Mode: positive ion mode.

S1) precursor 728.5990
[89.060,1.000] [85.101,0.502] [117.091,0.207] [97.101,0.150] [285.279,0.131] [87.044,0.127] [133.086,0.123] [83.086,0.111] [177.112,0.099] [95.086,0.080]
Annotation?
By mass alone: 117.091 C6H13O2+, 97.101 C7H13+, 95.086 C7H11+, 89.060 C4H9O2+, 87.044 C4H7O2+, 85.101 C6H13+, 83.086 C6H11+. Possible markers: 89.060 (polyethylene glycol unit). Observed at 482 s.

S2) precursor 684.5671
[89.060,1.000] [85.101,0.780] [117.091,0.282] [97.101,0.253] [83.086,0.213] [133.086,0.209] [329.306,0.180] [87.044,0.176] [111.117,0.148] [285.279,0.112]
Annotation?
By mass alone: 117.091 C6H13O2+, 111.117 C8H15+, 97.101 C7H13+, 89.060 C4H9O2+, 87.044 C4H7O2+, 85.101 C6H13+, 83.086 C6H11+. Possible markers: 89.060 (polyethylene glycol unit). Observed at 485 s.

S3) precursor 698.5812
[89.060,1.000] [85.101,0.384](C6H13+) [285.279,0.175](C18H37O2+) [131.107,0.116](C7H15O2+) [177.112,0.082] [117.091,0.071](C6H13O2+) [83.086,0.070](C6H11+) [97.101,0.068](C7H13+) [87.044,0.050](C4H7O2+) [133.086,0.046]
Annotation?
Likely formula C37H76O10 ([M+NH4]+, ion C37H80NO10+). Confidence 0.81. Observed at 500 s.
Possible structures for C37H76O10 [M+NH4]+ (probability): CCCCCCCCCCCCCCOCC(C)OCC(C)OCC(C)OCC(C)OCC(C)OCCOCCOCCOCCO, p=10% | not listed, p=90%

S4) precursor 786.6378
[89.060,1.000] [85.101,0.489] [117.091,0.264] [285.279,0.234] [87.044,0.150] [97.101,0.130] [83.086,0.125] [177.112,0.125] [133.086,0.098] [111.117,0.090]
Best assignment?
By mass alone: 117.091 C6H13O2+, 111.117 C8H15+, 97.101 C7H13+, 89.060 C4H9O2+, 87.044 C4H7O2+, 85.101 C6H13+, 83.086 C6H11+. Possible markers: 89.060 (polyethylene glycol unit). Observed at 492 s.

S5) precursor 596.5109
[89.060,1.000] [133.086,0.412] [85.102,0.183](C6H13+) [167.107,0.129](C10H15O2+) [177.113,0.124] [579.484,0.092](C32H67O8+ loss of NH3) [83.086,0.084](C6H11+) [97.101,0.057](C7H13+) [87.044,0.051](C4H7O2+) [111.117,0.048](C8H15+)
Best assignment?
Tentatively CCCCCCCCCCCCCCCCCCOCCOCCOCCOCCOCCOCCOCCO or a related isomer (C32H66O8, [M+NH4]+). Confidence 0.58. Observed at 504 s.
Possible structures for C32H66O8 [M+NH4]+ (probability): CCCCCCCCCCCCCCCCCCOCCOCCOCCOCCOCCOCCOCCO, p=58% | not listed, p=42%

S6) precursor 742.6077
[89.060,1.000] [85.101,0.817](C6H13+) [97.101,0.281](C7H13+) [133.086,0.250] [117.091,0.246](C6H13O2+) [83.086,0.240](C6H11+) [87.044,0.201](C4H7O2+) [329.307,0.200](C20H41O3+) [95.086,0.107](C7H11+) [177.112,0.099]
What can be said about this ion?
Likely formula C39H80O11 ([M+NH4]+, ion C39H84NO11+). Confidence 0.84. Observed at 496 s.

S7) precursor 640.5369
[89.060,1.000] [133.086,0.486] [85.101,0.182](C6H13+) [177.112,0.157] [623.509,0.155](C34H71O9+ loss of NH3) [97.101,0.089](C7H13+) [111.117,0.080](C8H15+) [81.070,0.077](C6H9+) [117.091,0.075](C6H13O2+) [87.044,0.070](C4H7O2+)
Annotation?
Tentatively CCCCCCCCCCCCCCCCCCOCCOCCOCCOCCOCCOCCOCCOCCO or a related isomer (C34H70O9, [M+NH4]+). Confidence 0.62. Observed at 504 s.
Possible structures for C34H70O9 [M+NH4]+ (probability): CCCCCCCCCCCCCCCCCCOCCOCCOCCOCCOCCOCCOCCOCCO, p=62% | not listed, p=38%

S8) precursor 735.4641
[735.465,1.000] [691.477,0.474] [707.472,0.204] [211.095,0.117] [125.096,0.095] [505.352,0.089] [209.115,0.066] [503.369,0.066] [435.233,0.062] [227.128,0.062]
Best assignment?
No annotation. Observed at 485 s.

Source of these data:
Source given for the study: Homo sapiens
Instrument: Q Exactive
Study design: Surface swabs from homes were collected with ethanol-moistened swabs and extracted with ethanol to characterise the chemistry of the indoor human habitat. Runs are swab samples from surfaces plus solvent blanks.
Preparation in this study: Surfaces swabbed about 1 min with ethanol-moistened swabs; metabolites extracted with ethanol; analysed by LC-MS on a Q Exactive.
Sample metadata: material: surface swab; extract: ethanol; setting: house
Study: Homechem LCMS data
